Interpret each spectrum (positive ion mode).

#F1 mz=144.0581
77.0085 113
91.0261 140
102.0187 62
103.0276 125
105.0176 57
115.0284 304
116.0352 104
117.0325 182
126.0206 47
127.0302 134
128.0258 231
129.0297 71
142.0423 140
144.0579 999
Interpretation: Mass differences fit NH3 to 127.0302. Eluted at 100 s.

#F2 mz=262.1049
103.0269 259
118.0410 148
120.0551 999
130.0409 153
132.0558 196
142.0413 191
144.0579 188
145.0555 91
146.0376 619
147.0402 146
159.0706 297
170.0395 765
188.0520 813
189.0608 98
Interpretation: Ion formula probably C10H12N7O2+. A better scan would help confirm this. Eluted at 104 s.

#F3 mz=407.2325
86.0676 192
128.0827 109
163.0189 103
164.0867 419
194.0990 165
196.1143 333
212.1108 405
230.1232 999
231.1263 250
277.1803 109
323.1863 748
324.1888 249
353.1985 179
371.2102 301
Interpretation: Mass differences fit 2 H2O to 371.2102, 3 H2O to 353.1985. Eluted at 125 s.

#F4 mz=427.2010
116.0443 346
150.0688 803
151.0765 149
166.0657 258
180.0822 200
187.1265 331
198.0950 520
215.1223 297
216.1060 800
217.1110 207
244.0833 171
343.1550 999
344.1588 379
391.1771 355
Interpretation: No annotation. Eluted at 131 s.

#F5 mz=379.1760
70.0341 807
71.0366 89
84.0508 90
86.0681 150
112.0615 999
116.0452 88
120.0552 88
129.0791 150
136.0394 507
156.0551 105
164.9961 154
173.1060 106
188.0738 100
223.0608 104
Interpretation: Low-mass fragments fit 156.0551 C9H6N3+, 120.0552 C6H6N3+. Eluted at 139 s.

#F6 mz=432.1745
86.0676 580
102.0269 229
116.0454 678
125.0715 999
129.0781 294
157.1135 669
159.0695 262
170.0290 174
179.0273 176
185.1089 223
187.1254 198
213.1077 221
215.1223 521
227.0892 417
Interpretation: Low-mass fragments fit 125.0715 C6H9N2O+. Eluted at 140 s.

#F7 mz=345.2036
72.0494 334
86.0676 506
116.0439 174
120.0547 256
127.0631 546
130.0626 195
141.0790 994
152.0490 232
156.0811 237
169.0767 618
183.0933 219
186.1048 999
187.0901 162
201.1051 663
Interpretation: Low-mass fragments fit 156.0811 C11H10N+. Eluted at 141 s.

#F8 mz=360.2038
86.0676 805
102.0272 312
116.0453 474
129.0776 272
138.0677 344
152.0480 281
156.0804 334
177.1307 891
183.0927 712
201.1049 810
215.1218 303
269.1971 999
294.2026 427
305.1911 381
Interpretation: Low-mass fragments fit 156.0804 C11H10N+. Eluted at 143 s.

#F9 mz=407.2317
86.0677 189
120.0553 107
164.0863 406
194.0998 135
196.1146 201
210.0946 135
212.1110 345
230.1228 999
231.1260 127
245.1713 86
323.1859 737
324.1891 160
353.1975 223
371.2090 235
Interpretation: Mass differences fit 2 H2O to 371.2090. Low-mass fragments fit 120.0553 C6H6N3+. Eluted at 146 s.

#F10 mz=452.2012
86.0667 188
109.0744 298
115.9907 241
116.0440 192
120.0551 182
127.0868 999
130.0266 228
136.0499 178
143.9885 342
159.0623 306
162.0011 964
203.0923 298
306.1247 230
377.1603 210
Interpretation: Low-mass fragments fit 127.0868 C6H11N2O+, 120.0551 C6H6N3+. Eluted at 152 s.

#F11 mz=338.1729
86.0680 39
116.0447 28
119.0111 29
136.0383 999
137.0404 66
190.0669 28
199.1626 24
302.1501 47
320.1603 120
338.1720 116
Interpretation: Mass differences fit H2O to 320.1603. Eluted at 153 s.

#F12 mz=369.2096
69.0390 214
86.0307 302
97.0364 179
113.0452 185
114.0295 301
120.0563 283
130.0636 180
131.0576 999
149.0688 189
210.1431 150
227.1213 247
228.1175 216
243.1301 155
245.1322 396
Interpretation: No confident match or formula. Eluted at 156 s.

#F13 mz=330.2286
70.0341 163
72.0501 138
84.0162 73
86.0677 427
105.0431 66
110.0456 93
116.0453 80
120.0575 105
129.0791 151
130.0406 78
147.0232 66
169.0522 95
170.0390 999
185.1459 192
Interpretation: Ion formula probably C17H32NO5+. A better scan would help confirm this. Much of the strong signal is not assigned to this ion. Eluted at 157 s.

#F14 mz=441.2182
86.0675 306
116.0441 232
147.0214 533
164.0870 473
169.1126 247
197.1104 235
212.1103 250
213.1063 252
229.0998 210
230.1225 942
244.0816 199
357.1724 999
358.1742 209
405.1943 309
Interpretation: No annotation. Eluted at 159 s.

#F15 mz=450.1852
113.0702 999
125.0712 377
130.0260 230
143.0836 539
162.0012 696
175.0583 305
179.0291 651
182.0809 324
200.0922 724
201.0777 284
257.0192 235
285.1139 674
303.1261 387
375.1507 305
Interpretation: Mass differences fit C2H5NO2 to 375.1507. Low-mass fragments fit 125.0712 C6H9N2O+, 113.0702 C5H9N2O+. Eluted at 159 s.

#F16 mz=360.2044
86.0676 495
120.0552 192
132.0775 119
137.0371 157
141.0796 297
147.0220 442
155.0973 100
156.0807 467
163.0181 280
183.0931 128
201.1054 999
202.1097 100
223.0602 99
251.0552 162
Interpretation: Low-mass fragments fit 156.0807 C11H10N+, 120.0552 C6H6N3+. Eluted at 167 s.

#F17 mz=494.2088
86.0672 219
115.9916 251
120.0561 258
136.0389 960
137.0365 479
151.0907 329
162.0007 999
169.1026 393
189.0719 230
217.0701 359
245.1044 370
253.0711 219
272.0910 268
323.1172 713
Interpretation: Unassigned. Eluted at 168 s.

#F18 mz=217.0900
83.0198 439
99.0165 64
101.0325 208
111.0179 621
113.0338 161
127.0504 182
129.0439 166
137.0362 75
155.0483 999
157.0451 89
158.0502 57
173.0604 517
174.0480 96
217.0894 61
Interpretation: No confident match or formula. Eluted at 169 s.

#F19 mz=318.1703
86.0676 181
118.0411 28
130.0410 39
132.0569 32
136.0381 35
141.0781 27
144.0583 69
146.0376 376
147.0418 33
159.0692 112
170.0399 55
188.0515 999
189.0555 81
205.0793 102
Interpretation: Ion formula probably C18H24NO4+. A better scan would help confirm this. Much of the strong signal is not assigned to this ion. Eluted at 170 s.

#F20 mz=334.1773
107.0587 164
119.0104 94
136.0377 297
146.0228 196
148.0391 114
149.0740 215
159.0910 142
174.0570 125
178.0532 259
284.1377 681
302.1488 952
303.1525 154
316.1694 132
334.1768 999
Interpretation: Low-mass fragments fit 159.0910 C10H11N2+. Eluted at 173 s.

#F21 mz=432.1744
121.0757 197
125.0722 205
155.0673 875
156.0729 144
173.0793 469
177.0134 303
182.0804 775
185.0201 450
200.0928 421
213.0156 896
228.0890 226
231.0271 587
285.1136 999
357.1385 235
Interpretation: Low-mass fragments fit 121.0757 C7H9N2+. Eluted at 179 s.

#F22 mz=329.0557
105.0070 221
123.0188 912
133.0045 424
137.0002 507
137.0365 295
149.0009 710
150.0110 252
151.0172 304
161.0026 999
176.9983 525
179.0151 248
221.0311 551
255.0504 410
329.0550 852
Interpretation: Low-mass fragments fit 123.0188 C5H3N2O2+. Eluted at 184 s.

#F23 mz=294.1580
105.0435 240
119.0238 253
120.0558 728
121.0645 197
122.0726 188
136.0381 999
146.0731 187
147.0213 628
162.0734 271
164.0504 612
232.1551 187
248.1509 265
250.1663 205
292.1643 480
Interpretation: Mass differences fit CH2O2 to 248.1509. Eluted at 188 s.

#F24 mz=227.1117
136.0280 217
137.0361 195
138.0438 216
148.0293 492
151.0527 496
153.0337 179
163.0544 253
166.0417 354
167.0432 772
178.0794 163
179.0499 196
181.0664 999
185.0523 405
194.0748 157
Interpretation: No confident match or formula. Eluted at 194 s.

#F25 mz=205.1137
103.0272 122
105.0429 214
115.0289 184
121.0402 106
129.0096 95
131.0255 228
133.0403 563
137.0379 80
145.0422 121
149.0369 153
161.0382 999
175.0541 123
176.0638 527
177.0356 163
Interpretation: Unknown. Eluted at 195 s.

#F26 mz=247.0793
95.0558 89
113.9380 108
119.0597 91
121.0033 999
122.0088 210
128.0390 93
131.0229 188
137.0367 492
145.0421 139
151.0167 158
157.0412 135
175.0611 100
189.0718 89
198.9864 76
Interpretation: Low-mass fragments fit 119.0597 C7H7N2+. Eluted at 196 s.

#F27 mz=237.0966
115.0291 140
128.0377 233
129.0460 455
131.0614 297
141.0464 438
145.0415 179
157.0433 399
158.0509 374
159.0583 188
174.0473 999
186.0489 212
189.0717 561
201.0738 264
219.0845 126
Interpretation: Mass differences fit H2O to 219.0845, 2 H2O to 201.0738. Eluted at 197 s.

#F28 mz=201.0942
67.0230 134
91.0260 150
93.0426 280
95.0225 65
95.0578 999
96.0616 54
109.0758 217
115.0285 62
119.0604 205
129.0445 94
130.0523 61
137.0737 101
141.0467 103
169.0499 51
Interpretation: Unassigned. Eluted at 198 s.

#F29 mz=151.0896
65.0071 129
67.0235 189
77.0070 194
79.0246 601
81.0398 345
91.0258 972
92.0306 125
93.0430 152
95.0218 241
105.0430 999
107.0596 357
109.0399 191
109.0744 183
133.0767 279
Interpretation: No annotation. Eluted at 200 s.

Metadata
Organism listed for the study: Several mushrooms species
Mass spectrometer: impact HD
Extract: methanol
Setting: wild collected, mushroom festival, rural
Material: mushroom fruiting body tissue
Study: Mount Pisgah Mushrooms 2019 Samples
